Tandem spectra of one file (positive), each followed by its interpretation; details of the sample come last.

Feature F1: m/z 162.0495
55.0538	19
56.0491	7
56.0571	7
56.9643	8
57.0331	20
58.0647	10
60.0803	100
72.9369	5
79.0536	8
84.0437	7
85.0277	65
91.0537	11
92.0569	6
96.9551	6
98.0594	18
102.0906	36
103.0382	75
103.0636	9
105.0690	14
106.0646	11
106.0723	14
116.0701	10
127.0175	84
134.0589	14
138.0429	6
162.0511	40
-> Fragments with one fitting formula: 91.0537 C7H7+, 84.0437 C4H6NO+. No formula scored well. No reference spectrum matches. Retention time: 92 s.

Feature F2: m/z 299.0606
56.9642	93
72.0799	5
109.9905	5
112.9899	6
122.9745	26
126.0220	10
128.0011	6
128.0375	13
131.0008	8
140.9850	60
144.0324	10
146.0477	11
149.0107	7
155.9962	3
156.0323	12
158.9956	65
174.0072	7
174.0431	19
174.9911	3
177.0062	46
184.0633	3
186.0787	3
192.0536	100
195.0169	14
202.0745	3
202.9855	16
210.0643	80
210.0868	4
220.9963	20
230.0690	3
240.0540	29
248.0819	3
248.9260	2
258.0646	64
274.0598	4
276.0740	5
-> Likely calcium adduct ion: CaC12H19O4S+. Retention time: 93 s.

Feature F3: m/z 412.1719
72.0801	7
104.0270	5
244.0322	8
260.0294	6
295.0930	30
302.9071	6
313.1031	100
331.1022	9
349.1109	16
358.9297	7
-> Best ion formula, uncertain: C21H27NNaO6+. This ion alone may not settle the call. Retention time: 92 s.
Annotated peaks: 72.0801 = C4H10N+; 313.1031 = C16H18NaO5+

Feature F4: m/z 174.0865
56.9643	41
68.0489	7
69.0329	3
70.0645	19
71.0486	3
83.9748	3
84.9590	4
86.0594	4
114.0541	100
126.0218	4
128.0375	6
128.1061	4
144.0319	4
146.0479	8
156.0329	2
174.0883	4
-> Best ion formula, uncertain: C6H12N3O3+. Retention time: 93 s.
Structure candidates for C6H11N3O3 [M+H]+, most likely first: 2-oxoarginine, N=C(N)NCCCC(=O)C(=O)O 0.33; not listed 0.67
Annotated peaks: 68.0489 = C4H6N+; 70.0645 = C4H8N+; 114.0541 = C5H8NO2+

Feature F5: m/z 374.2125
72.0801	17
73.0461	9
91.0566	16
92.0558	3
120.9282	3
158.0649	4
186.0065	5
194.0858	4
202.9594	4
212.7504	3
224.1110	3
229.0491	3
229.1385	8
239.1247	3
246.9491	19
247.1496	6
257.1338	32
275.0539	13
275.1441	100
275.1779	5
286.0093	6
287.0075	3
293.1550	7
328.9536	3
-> Fragments with one fitting formula: 72.0801 C4H10N+. Candidate ion formulas, none certain: C22H32NO2S+ (score 0.27, explains 49%). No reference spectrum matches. Retention time: 92 s.

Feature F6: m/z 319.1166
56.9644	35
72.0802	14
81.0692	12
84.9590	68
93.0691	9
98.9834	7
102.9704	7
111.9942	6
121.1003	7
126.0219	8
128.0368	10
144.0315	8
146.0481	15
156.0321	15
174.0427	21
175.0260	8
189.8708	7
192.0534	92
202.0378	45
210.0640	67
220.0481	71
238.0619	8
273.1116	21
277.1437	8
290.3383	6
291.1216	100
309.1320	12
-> Likely calcium adduct ion: CaC11H23N2O6+. Retention time: 92 s.

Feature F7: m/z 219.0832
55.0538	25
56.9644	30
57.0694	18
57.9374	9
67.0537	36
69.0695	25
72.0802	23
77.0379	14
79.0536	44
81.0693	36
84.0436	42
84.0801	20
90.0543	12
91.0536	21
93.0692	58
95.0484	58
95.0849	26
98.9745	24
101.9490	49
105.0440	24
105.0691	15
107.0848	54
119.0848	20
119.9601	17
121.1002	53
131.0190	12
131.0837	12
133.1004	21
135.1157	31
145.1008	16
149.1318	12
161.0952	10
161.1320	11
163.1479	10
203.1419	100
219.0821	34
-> Fragments with one fitting formula: 133.1004 C10H13+, 121.1002 C9H13+, 119.0848 C9H11+, 107.0848 C8H11+, 105.0691 C8H9+, 105.0440 C6H5N2+, 95.0849 C7H11+, 95.0484 C6H7O+, 93.0692 C7H9+, 91.0536 C7H7+, 90.0543 C3H8NO2+, 84.0801 C5H10N+, 84.0436 C4H6NO+, 81.0693 C6H9+, 79.0536 C6H7+, 77.0379 C6H5+, 72.0802 C4H10N+, 69.0695 C5H9+, 67.0537 C5H7+, 57.0694 C4H9+, 55.0538 C4H7+. No formula scored well. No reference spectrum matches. Retention time: 95 s.

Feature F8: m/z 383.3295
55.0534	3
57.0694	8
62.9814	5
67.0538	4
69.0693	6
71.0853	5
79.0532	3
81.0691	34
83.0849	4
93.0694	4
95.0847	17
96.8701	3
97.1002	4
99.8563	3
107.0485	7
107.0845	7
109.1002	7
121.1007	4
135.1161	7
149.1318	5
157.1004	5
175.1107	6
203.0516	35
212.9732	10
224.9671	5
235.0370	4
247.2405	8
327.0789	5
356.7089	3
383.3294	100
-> Likely formula C27H42O ([M+H]+, ion C27H43O+). Class: Steroids and steroid derivatives. Retention time: 93 s.
Structure candidates for C27H42O [M+H]+, most likely first: CC(C)CCCC(C)C1CCC2C3CC=C4CC(O)C=CC4(C)C3=CCC12C 0.19; 3,5-cholestadien-7-one, CC(C)CCCC(C)C1CCC2C3C(=O)C=C4C=CCCC4(C)C3CCC12C 0.12; CC(C)CCCC(C)C1CCC2C3C(C=O)=C4C=CCCC4(C)C3CCC12C 0.04; not listed 0.65
Annotated peaks: 55.0534 = C4H7+; 57.0694 = C4H9+; 67.0538 = C5H7+; 69.0693 = C5H9+; 71.0853 = C5H11+; 79.0532 = C6H7+; 81.0691 = C6H9+; 83.0849 = C6H11+; 93.0694 = C7H9+; 95.0847 = C7H11+; 97.1002 = C7H13+; 107.0485 = C7H7O+; 107.0845 = C8H11+; 109.1002 = C8H13+; 121.1007 = C9H13+; 135.1161 = C10H15+; 149.1318 = C11H17+; 157.1004 = C12H13+; 175.1107 = C12H15O+; 247.2405 = C18H31+; 383.3294 = C27H43O+ (precursor)

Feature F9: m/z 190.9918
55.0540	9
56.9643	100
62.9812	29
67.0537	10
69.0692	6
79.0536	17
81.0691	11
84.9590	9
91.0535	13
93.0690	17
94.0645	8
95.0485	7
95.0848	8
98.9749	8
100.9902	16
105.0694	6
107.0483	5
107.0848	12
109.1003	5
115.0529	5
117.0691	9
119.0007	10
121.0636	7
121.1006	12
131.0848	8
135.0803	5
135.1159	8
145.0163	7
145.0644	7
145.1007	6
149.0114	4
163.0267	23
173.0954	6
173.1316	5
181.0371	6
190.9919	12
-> No formula scored well. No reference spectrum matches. Retention time: 93 s.

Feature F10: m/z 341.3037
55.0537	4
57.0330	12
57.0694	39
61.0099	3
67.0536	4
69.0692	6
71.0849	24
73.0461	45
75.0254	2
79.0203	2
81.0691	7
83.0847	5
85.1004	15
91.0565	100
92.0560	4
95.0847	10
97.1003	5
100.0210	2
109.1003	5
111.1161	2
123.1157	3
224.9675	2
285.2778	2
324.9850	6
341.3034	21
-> Composition C21H41O3+; not identified further. Some main peaks are unassigned, so the spectrum may be mixed. Retention time: 93 s.

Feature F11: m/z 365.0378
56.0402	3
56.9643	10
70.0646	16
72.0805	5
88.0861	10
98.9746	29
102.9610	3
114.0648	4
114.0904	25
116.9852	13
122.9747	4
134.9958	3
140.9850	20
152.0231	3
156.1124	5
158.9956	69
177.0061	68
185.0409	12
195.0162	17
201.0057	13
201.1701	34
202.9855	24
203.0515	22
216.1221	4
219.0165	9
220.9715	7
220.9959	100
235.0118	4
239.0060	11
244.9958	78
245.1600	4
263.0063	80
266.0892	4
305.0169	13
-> Losses from the precursor: C2H4O2 to 305.0169, C6H10O5 to 202.9855. Fragments with one fitting formula: 156.1124 C7H14N3O+, 114.0904 C6H12NO+, 88.0861 C3H10N3+, 72.0805 C4H10N+, 70.0646 C4H8N+. Candidate ion formulas, none certain: C10H13N4O9S+ (score 0.18, explains 83%). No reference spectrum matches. Retention time: 94 s.

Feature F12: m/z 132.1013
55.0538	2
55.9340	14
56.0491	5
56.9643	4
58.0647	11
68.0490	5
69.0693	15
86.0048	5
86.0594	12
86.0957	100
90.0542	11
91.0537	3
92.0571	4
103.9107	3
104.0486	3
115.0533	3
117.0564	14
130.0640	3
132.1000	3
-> [M+H]+ of C6H13NO2; a weak lead is Isoleucine, CCC(C)C(N)C(=O)O or something close to it. Class: Carboxylic acids and derivatives. Retention time: 93 s.
Structure candidates for C6H13NO2 [M+H]+, most likely first: Isoleucine, CCC(C)C(N)C(=O)O 0.52; Leucine, CC(C)CC(N)C(=O)O 0.05; not listed 0.43
Annotated peaks: 56.0491 = C3H6N+; 58.0647 = C3H8N+; 68.0490 = C4H6N+; 69.0693 = C5H9+; 86.0594 = C4H8NO+; 86.0957 = C5H12N+; 90.0542 = C3H8NO2+; 132.1000 = C6H14NO2+ (precursor)

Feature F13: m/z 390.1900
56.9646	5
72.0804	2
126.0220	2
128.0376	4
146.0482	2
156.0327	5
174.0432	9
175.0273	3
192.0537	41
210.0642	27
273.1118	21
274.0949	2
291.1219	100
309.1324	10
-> Best ion formula, uncertain: C21H28NO6+. This scan alone may not settle the call. Retention time: 92 s.

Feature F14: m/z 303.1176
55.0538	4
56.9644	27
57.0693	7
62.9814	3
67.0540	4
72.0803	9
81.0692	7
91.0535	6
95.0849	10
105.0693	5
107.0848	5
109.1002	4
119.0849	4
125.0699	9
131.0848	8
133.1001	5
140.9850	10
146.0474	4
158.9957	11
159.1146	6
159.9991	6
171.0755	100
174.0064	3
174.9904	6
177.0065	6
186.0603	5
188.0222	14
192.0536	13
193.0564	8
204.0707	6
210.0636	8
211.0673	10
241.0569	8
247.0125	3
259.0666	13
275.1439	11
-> Best ion formula, uncertain: C12H19N2O7+. Retention time: 94 s.
Annotated peaks: 57.0693 = C4H9+; 67.0540 = C5H7+; 72.0803 = C4H10N+; 81.0692 = C6H9+; 91.0535 = C7H7+; 95.0849 = C7H11+; 105.0693 = C8H9+; 107.0848 = C8H11+; 109.1002 = C8H13+; 119.0849 = C9H11+; 125.0699 = C6H9N2O+; 131.0848 = C10H11+; 133.1001 = C10H13+; 171.0755 = C7H11N2O3+; 186.0603 = C4H12NO7+; 259.0666 = C10H13NO7+•

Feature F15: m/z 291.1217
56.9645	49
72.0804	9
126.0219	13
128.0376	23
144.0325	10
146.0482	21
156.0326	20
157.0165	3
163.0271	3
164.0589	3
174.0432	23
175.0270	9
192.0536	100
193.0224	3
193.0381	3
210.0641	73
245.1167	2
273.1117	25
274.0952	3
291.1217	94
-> Likely calcium adduct ion: CaC10H23N2O5+. Retention time: 92 s.

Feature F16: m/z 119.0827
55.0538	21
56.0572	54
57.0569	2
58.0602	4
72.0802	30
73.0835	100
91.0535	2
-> Fragments with one fitting formula: 72.0802 C4H10N+, 55.0538 C4H7+. No formula scored well. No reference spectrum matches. Retention time: 93 s.

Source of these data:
Species: Homo sapiens
Instrument: Orbitrap Fusion Lumos
Extract: cold ethanol protein precipitation
Method: C18 HSS T3, positive mode
Group: suite 1 material B
Material: plasma (NIST RM 8231 suite)
Dataset: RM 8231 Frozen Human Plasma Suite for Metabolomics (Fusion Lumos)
